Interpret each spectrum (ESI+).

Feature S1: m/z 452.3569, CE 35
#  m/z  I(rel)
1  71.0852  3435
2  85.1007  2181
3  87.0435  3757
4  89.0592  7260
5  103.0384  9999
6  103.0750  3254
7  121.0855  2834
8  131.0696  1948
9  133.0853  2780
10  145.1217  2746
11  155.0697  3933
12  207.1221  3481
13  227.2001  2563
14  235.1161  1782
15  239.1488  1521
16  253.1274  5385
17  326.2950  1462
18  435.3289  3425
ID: Tentative composition C23H50NO7+. Eluted at 122 s.
Structure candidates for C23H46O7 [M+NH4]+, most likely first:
- CCCCCCCCCCCCCOC(=O)COCCOCCOCCOCCO (0.23)
- CCCCCCCCCCCCCOCCOCCOCCOCCOCC(=O)O (0.08)
- something else (0.69)
Peak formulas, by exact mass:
- m/z 71.0852 C5H11+
- m/z 85.1007 C6H13+
- m/z 87.0435 C4H7O2+
- m/z 89.0592 C4H9O2+
- m/z 103.0384 C4H7O3+
- m/z 103.0750 C5H11O2+
- m/z 121.0855 C5H13O3+
- m/z 131.0696 C6H11O3+
- m/z 133.0853 C6H13O3+
- m/z 145.1217 C8H17O2+
- m/z 155.0697 C8H11O3+
- m/z 207.1221 C9H19O5+
- m/z 227.2001 C14H27O2+
- m/z 235.1161 C10H19O6+
- m/z 253.1274 C10H21O7+
- m/z 435.3289 C23H47O7+ loss of NH3

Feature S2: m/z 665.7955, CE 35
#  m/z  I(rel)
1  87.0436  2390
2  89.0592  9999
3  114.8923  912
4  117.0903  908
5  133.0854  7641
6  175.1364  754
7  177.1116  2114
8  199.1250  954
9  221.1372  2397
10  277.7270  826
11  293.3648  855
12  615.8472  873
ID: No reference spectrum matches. No confident formula. Eluted at 122 s.

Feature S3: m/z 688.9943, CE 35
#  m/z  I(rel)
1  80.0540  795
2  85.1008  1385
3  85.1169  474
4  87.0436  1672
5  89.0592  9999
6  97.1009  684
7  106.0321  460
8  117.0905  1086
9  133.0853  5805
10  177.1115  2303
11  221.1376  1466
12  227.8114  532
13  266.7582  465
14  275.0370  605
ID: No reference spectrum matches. No confident formula. Eluted at 123 s.

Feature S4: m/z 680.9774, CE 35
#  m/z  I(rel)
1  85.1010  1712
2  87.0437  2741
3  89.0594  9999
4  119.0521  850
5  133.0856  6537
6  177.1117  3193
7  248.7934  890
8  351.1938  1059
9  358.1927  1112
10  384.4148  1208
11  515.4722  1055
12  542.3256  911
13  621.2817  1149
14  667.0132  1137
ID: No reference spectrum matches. No confident formula. The spectrum may be mixed. Eluted at 124 s.

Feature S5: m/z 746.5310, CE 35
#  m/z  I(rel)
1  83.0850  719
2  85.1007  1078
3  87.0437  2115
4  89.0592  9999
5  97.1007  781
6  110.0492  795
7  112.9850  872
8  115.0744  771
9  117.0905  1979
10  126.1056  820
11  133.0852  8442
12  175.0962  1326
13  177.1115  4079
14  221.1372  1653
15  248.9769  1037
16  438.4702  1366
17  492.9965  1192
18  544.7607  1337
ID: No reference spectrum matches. No confident formula. Eluted at 124 s.

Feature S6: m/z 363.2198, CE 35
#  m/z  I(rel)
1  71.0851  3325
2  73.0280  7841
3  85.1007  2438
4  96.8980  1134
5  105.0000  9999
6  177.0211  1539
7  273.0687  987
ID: Tentative composition C18H35O5S+. Eluted at 124 s.
Structure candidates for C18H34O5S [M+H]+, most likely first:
- CCCCCCCCCCCCOC(=O)CCS(=O)CCC(=O)O (in silico) (0.17)
- something else (0.83)
Peak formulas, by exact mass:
- m/z 71.0851 C5H11+
- m/z 73.0280 C3H5O2+
- m/z 85.1007 C6H13+
- m/z 105.0000 C3H5O2S+
- m/z 177.0211 C6H9O4S+

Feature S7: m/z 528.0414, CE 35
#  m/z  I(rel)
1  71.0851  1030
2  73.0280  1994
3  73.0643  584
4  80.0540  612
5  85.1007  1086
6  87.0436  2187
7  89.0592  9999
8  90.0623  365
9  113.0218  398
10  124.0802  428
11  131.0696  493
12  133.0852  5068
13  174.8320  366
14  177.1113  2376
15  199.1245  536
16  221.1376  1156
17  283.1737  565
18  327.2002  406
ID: Likely multiply charged ion. Another ion of the same compound would help confirm this. The spectrum may be mixed. Eluted at 125 s.

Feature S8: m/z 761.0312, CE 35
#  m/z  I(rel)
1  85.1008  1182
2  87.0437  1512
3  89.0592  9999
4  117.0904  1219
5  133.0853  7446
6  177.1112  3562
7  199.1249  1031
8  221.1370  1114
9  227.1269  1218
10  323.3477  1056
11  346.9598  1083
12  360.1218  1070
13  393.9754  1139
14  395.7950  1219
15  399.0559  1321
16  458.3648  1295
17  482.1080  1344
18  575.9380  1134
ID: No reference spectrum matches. No confident formula. Eluted at 125 s.

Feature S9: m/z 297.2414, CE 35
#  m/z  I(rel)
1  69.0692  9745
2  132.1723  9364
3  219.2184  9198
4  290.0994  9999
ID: Tentative composition C18H33O3+. Some main peaks are unassigned, so the spectrum may be mixed. Eluted at 126 s.

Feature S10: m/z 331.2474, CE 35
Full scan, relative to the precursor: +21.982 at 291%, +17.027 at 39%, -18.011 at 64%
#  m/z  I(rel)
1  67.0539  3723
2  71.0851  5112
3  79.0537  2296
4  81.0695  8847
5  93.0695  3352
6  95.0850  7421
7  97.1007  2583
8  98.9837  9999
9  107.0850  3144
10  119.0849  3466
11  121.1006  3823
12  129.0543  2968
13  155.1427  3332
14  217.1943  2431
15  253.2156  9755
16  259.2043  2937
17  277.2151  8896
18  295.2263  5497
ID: Ion C18H35O5+, likely [M+H]+ of C18H34O5; structure open. Eluted at 127 s.
Peak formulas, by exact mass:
- m/z 67.0539 C5H7+
- m/z 71.0851 C5H11+
- m/z 79.0537 C6H7+
- m/z 81.0695 C6H9+
- m/z 93.0695 C7H9+
- m/z 95.0850 C7H11+
- m/z 97.1007 C7H13+
- m/z 107.0850 C8H11+
- m/z 119.0849 C9H11+
- m/z 121.1006 C9H13+
- m/z 129.0543 C6H9O3+
- m/z 155.1427 C10H19O+
- m/z 217.1943 C16H25+
- m/z 253.2156 C16H29O2+ loss of C2H6O3
- m/z 259.2043 C18H27O+ loss of H8O4
- m/z 277.2151 C18H29O2+ loss of 3 H2O
- m/z 295.2263 C18H31O3+ loss of 2 H2O

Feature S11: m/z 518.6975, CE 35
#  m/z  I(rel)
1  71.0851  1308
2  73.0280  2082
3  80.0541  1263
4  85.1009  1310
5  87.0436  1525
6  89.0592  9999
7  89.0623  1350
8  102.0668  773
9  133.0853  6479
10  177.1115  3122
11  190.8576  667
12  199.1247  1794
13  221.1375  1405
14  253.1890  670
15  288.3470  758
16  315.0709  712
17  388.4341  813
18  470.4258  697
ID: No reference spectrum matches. No confident formula. The spectrum may be mixed. Eluted at 127 s.

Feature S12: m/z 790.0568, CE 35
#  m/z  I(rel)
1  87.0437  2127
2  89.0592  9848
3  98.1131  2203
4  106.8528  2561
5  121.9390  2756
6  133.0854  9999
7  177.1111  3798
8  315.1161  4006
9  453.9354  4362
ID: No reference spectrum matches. No confident formula. Eluted at 127 s.

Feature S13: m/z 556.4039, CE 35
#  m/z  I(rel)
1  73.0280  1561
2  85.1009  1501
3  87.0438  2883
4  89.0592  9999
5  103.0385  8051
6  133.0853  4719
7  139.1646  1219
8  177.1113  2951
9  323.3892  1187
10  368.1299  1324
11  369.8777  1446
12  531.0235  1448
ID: Likely multiply charged ion. Another ion of the same compound would help confirm this. Eluted at 128 s.

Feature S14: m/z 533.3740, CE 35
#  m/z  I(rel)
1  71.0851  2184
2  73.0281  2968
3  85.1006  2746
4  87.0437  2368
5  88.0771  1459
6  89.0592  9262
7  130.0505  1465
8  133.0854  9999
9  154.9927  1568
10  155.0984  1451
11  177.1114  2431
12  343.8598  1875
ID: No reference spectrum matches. No confident formula. The spectrum may be mixed. Eluted at 128 s.

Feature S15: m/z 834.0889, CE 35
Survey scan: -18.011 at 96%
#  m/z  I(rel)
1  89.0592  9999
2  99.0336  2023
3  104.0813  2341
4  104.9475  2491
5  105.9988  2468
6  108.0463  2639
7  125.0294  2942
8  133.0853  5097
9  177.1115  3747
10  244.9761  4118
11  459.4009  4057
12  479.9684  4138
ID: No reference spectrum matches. No confident formula. Eluted at 129 s.

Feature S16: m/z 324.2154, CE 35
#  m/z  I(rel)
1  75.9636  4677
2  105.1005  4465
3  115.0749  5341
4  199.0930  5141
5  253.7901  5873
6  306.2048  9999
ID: Tentative composition C18H30NO4+. Some main peaks are unassigned, so the spectrum may be mixed. Eluted at 129 s.

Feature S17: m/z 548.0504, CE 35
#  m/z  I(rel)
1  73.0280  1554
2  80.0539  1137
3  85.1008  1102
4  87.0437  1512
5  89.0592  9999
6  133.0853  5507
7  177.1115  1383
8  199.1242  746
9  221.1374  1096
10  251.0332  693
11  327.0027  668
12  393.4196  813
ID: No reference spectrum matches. No confident formula. The spectrum may be mixed. Eluted at 129 s.

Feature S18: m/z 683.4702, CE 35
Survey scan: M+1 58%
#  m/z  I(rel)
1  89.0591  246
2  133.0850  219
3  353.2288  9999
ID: Tentative composition C36H68NaO10+. Eluted at 130 s.
Peak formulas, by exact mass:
- m/z 353.2288 C18H34NaO5+

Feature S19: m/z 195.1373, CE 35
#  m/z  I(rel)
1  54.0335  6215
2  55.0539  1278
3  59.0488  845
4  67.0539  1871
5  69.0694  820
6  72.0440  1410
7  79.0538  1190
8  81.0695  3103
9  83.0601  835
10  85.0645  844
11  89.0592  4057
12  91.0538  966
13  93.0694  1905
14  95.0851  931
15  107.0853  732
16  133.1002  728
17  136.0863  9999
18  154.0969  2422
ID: Ion C12H19O2+, likely [M+H]+ of C12H18O2; structure open. Some main peaks are unassigned, so the spectrum may be mixed. The spectrum may be mixed. Eluted at 130 s.

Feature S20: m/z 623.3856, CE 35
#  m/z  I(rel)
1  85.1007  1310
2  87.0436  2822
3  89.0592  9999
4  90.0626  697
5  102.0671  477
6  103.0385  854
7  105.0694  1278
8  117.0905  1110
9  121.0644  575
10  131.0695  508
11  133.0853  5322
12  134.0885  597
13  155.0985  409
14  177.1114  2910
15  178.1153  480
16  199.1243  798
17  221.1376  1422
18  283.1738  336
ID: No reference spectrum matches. No confident formula. The spectrum may be mixed. Eluted at 131 s.

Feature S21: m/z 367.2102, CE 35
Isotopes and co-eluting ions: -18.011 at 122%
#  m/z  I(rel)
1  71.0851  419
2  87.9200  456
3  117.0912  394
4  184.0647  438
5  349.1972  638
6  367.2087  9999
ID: Tentative composition C20H31O6+. A better scan would help confirm this. Eluted at 131 s.

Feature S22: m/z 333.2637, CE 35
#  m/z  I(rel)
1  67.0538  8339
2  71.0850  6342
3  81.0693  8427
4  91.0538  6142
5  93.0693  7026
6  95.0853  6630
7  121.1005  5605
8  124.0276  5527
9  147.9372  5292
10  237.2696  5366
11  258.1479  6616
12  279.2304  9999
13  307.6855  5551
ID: Ion C18H37O5+, likely [M+H]+ of C18H36O5; structure open. A better scan would help confirm this. Eluted at 131 s.
Peak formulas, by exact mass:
- m/z 67.0538 C5H7+
- m/z 71.0850 C5H11+
- m/z 81.0693 C6H9+
- m/z 91.0538 C7H7+
- m/z 93.0693 C7H9+
- m/z 95.0853 C7H11+
- m/z 121.1005 C9H13+
- m/z 279.2304 C18H31O2+ loss of 3 H2O

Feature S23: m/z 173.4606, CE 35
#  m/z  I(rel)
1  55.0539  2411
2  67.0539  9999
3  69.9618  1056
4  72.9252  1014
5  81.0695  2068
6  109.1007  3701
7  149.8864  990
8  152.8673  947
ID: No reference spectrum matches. No confident formula. Eluted at 131 s.

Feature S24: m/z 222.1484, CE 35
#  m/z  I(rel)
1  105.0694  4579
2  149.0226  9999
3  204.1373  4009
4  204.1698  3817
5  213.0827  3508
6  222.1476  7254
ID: Tentative composition C13H20NO2+. Eluted at 131 s.

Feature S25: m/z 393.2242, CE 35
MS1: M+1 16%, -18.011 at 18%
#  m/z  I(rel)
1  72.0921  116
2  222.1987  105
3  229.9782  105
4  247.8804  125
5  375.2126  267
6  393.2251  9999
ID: Tentative composition C20H34NaO6+. Eluted at 131 s.
Structure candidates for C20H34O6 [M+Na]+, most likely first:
- 6-keto-PGF1a, CCCCCC(O)C=CC1C(O)CC(O)C1CC(=O)CCCCC(=O)O (0.14)
- something else (0.86)
Peak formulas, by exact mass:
- m/z 375.2126 C20H32NaO5+ loss of H2O
- m/z 393.2251 precursor

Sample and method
Organism or sample type: Homo sapiens
Mass spectrometer: Obitrap ID-X Tribrid
Time: 2-10 days (fresh, pre-placement)
Method: HILIC, positive ESI, metabolomics
Decomposition stage: Fresh
Clinical group: deceased body donor
Material: tibial bone
Data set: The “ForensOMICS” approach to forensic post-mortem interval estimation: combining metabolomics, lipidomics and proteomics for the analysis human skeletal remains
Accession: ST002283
